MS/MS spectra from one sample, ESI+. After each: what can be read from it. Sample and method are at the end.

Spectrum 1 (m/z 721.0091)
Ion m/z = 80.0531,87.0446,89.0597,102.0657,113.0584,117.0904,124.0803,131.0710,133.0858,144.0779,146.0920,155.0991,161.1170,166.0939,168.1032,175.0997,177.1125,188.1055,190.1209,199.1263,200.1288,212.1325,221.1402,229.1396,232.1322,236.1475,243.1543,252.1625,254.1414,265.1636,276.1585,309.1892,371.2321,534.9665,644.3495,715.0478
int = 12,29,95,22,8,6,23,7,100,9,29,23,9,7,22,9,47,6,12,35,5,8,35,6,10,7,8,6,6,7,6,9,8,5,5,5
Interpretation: By mass alone: 131.0710 C6H11O3+, 89.0597 C4H9O2+, 87.0446 C4H7O2+. RT 274 s.

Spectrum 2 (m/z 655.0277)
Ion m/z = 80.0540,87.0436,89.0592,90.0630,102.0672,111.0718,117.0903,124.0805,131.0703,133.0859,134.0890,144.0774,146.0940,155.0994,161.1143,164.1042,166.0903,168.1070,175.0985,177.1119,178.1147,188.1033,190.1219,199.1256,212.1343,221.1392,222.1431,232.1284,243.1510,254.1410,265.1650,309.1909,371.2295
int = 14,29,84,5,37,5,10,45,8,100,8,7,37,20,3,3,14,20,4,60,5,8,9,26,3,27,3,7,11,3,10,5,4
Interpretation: By mass alone: 131.0703 C6H11O3+, 89.0592 C4H9O2+, 87.0436 C4H7O2+. RT 274 s.

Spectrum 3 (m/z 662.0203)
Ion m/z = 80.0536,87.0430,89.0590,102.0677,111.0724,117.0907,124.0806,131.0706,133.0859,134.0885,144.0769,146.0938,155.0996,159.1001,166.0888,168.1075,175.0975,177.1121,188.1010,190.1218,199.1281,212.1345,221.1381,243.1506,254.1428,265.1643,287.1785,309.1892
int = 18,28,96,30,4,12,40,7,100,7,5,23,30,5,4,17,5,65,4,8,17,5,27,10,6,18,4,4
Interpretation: By mass alone: 131.0706 C6H11O3+, 89.0590 C4H9O2+, 87.0430 C4H7O2+. RT 275 s.

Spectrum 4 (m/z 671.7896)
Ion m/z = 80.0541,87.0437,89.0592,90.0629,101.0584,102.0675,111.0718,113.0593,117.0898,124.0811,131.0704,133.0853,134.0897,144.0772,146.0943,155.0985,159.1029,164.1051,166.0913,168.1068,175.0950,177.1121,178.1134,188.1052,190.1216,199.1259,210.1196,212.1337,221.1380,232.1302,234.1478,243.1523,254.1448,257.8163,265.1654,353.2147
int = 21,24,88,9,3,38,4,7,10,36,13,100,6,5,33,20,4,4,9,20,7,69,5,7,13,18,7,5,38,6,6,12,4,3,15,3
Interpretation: By mass alone: 131.0704 C6H11O3+, 89.0592 C4H9O2+, 87.0437 C4H7O2+. RT 275 s.

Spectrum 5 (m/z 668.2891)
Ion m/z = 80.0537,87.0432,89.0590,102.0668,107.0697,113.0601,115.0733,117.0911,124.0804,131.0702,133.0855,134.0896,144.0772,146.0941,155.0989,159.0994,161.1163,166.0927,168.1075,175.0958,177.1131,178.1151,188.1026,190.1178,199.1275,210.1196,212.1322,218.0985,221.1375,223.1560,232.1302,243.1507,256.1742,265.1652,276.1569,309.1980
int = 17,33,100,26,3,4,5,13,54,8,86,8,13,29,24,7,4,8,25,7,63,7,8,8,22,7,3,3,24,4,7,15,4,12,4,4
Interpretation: By mass alone: 117.0911 C6H13O2+, 89.0590 C4H9O2+, 87.0432 C4H7O2+. RT 275 s.

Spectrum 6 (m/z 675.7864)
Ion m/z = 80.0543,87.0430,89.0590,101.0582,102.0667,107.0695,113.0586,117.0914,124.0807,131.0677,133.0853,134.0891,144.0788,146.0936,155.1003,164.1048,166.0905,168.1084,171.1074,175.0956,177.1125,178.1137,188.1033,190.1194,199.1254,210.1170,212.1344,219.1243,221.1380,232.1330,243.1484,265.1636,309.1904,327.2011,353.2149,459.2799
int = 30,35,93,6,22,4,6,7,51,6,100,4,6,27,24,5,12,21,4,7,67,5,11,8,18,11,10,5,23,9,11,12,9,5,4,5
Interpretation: By mass alone: 117.0914 C6H13O2+, 89.0590 C4H9O2+, 87.0430 C4H7O2+. RT 276 s.

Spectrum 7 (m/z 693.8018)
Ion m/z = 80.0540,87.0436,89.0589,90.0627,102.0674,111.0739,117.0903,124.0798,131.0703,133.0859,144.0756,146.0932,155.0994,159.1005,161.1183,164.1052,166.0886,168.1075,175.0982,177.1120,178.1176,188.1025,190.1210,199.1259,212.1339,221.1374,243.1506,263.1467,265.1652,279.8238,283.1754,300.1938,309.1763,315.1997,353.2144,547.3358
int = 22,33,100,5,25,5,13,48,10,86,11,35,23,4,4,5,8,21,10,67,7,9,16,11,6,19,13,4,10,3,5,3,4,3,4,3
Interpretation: By mass alone: 144.0756 C5H10N3O2+, 131.0703 C6H11O3+, 89.0589 C4H9O2+, 87.0436 C4H7O2+. RT 276 s.

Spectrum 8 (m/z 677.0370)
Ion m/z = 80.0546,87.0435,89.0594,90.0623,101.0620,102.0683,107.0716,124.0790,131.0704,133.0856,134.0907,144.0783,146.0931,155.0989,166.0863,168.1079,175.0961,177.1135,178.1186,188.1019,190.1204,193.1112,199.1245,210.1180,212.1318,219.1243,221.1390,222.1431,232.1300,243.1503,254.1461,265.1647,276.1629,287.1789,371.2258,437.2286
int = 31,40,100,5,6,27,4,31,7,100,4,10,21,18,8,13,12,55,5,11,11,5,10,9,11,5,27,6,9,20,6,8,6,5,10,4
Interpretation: By mass alone: 131.0704 C6H11O3+, 89.0594 C4H9O2+, 87.0435 C4H7O2+. RT 276 s.

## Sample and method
Sample origin: Homo sapiens
MS platform: maXis
Study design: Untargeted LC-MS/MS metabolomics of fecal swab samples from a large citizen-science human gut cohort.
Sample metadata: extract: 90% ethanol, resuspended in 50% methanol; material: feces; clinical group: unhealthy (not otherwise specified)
Study: AmericanGut3K dataset
Repository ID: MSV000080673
